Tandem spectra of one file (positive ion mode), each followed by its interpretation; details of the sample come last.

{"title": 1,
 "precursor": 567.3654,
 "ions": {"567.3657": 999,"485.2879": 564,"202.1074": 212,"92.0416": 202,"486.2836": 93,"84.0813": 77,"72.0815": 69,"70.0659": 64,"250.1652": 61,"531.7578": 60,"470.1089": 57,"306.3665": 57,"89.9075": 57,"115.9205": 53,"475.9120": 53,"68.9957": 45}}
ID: Low-mass fragments fit 84.0813 C5H10N+, 72.0815 C4H10N+, 70.0659 C4H8N+. RT = 6.9 min

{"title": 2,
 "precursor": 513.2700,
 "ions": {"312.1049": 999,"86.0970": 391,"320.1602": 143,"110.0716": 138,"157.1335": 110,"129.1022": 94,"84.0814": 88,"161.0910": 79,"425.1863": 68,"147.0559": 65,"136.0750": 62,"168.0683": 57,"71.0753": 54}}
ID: Low-mass fragments fit 110.0716 C5H8N3+, 86.0970 C5H12N+, 84.0814 C5H10N+. RT = 6.8 min

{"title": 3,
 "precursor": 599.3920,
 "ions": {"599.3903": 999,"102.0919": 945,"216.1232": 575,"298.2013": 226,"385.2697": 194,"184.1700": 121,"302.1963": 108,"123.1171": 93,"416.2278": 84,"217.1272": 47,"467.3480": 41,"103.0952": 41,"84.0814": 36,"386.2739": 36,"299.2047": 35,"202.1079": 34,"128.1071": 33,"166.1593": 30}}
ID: Low-mass fragments fit 123.1171 C9H15+, 102.0919 C5H12NO+. RT = 6.8 min

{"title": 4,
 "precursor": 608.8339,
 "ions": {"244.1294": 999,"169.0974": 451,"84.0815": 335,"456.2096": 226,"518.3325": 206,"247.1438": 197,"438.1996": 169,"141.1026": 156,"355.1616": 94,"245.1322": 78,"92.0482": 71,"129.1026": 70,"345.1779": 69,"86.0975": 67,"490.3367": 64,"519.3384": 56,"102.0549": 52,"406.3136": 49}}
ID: Low-mass fragments fit 102.0549 C4H8NO2+, 86.0975 C5H12N+, 84.0815 C5H10N+. RT = 6.7 min

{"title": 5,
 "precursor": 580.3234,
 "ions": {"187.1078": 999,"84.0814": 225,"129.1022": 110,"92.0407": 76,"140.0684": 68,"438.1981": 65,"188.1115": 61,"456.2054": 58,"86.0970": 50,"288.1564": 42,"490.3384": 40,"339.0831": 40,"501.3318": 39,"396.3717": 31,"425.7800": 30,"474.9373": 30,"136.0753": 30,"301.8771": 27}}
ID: Low-mass fragments fit 86.0970 C5H12N+, 84.0814 C5H10N+. RT = 6.8 min

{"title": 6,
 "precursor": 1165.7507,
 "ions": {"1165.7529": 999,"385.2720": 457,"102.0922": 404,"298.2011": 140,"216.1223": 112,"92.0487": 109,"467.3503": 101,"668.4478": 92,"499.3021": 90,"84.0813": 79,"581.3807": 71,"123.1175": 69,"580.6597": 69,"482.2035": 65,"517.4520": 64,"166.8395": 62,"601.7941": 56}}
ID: Low-mass fragments fit 123.1175 C9H15+, 102.0922 C5H12NO+, 84.0813 C5H10N+. RT = 6.8 min

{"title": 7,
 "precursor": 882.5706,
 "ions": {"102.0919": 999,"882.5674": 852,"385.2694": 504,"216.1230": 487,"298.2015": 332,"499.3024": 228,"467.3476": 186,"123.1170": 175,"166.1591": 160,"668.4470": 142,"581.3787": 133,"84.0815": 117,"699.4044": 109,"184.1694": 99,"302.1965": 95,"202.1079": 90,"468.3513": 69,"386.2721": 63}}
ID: Low-mass fragments fit 166.1591 C11H20N+, 123.1170 C9H15+, 102.0919 C5H12NO+, 84.0815 C5H10N+. RT = 6.8 min

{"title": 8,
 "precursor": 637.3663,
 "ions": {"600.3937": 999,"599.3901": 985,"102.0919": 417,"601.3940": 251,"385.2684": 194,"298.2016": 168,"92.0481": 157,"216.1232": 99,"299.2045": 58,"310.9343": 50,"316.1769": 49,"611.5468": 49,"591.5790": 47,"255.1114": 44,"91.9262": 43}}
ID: Neutral losses: HCl to 601.3940. Low-mass fragments fit 102.0919 C5H12NO+. RT = 6.9 min

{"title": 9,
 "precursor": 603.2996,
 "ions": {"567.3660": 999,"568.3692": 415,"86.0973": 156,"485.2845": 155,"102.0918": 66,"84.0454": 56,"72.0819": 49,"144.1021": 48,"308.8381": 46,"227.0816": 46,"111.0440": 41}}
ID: Low-mass fragments fit 102.0918 C5H12NO+, 86.0973 C5H12N+, 84.0454 C4H6NO+. RT = 7.0 min

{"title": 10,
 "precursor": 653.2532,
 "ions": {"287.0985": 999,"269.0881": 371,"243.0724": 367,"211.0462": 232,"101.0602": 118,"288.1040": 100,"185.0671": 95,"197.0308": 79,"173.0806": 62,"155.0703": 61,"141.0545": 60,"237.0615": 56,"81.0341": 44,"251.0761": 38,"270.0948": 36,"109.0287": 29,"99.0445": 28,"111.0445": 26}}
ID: Ranked ion formulas (unconfirmed): C25H41N4O16+ (100% of fragment height). Low-mass fragments fit 101.0602 C5H9O2+. RT = 6.6 min

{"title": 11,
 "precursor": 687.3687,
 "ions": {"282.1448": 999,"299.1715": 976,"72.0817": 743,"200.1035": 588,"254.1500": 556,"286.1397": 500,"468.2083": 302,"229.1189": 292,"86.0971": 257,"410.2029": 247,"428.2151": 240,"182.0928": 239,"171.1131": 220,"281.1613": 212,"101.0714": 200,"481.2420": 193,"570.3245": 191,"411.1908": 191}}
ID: Low-mass fragments fit 101.0714 C4H9N2O+, 86.0971 C5H12N+, 72.0817 C4H10N+. RT = 6.7 min

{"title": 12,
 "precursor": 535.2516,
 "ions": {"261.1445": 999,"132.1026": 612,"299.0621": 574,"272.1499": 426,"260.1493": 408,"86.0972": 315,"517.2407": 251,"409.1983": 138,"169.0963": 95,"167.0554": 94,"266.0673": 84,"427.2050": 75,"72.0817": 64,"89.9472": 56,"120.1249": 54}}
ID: Low-mass fragments fit 132.1026 C6H14NO2+, 86.0972 C5H12N+, 72.0817 C4H10N+. RT = 6.6 min

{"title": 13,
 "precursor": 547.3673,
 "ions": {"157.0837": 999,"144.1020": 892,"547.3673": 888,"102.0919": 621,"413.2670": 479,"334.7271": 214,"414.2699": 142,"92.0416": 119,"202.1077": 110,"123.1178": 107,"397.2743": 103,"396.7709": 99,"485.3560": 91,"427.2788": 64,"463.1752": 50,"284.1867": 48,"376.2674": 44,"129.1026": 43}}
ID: Low-mass fragments fit 123.1178 C9H15+, 102.0919 C5H12NO+. RT = 6.5 min

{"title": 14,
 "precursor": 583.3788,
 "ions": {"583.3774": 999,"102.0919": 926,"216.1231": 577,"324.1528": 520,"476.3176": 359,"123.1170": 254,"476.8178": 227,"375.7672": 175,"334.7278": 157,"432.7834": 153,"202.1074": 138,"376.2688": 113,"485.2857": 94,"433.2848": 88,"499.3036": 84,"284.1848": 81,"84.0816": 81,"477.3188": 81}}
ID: Low-mass fragments fit 123.1170 C9H15+, 102.0919 C5H12NO+, 84.0816 C5H10N+. RT = 6.8 min

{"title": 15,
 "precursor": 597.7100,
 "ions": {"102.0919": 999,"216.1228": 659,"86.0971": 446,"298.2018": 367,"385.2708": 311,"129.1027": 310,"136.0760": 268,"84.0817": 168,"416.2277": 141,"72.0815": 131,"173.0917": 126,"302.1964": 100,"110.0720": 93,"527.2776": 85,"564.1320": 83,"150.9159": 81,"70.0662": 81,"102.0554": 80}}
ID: Low-mass fragments fit 102.0919 C5H12NO+, 102.0554 C4H8NO2+, 86.0971 C5H12N+, 84.0817 C5H10N+, 72.0815 C4H10N+, 70.0662 C4H8N+. RT = 6.9 min

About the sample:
Organism or sample type: Nostoc punctiforme
Instrument: Q Exactive
Preparation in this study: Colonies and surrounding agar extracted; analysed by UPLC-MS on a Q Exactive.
Extract: colony and surrounding agar
Strain: ATCC 29133 (PCC 73102)
Genotype: wild type
Title: Nostoc punctiforme ATCC 29133
MassIVE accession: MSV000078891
